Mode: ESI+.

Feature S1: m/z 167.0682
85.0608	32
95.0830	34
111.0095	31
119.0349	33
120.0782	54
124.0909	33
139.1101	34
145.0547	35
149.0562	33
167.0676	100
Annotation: Ion formula probably C7H12NaO3+. Much of the strong signal is not assigned to this ion. Observed at 102 s.

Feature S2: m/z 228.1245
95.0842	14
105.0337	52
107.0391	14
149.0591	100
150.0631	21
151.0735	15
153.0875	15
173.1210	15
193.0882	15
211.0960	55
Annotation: Ion formula probably C11H18NO4+. Observed at 106 s.

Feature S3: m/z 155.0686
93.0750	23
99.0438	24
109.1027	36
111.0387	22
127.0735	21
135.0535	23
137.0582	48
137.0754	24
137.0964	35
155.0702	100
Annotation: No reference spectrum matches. Formula: undetermined. Mass differences fit H2O to 137.0582, CO to 127.0735. Observed at 109 s.

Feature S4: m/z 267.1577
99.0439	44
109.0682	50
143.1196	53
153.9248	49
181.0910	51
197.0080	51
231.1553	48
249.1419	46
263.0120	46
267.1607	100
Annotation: Ion formula probably C15H23O4+. This scan alone may not settle the call. Much of the strong signal is not assigned to this ion. Observed at 102 s.

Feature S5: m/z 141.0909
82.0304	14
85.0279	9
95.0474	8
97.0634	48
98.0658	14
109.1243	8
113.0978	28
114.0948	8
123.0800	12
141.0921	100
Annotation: Ion formula probably C8H13O2+. Observed at 104 s.

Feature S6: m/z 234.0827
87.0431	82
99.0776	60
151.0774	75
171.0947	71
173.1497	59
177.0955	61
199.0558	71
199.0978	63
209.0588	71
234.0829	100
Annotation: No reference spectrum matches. Formula: undetermined. Low-mass fragments fit 87.0431 C4H7O2+. Observed at 107 s.

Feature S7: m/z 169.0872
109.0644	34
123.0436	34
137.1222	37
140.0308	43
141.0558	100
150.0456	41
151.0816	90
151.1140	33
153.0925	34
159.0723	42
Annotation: The ion is C9H13O3+. This scan alone may not settle the call. Observed at 106 s.

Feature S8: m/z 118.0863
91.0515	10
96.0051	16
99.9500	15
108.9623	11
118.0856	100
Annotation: Ion formula probably C5H12NO2+. Observed at 110 s.

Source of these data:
Organism: Homo sapiens
Acquired on: maXis
Study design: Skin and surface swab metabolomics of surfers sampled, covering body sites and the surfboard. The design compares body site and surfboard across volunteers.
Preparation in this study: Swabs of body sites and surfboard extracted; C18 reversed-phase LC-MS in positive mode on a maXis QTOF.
Sample metadata: material: skin swab: Eye; method: C18 reversed phase, positive mode, maXis
Data set: Surferbiome Ireland
Tags: surfer, american gut
Accession: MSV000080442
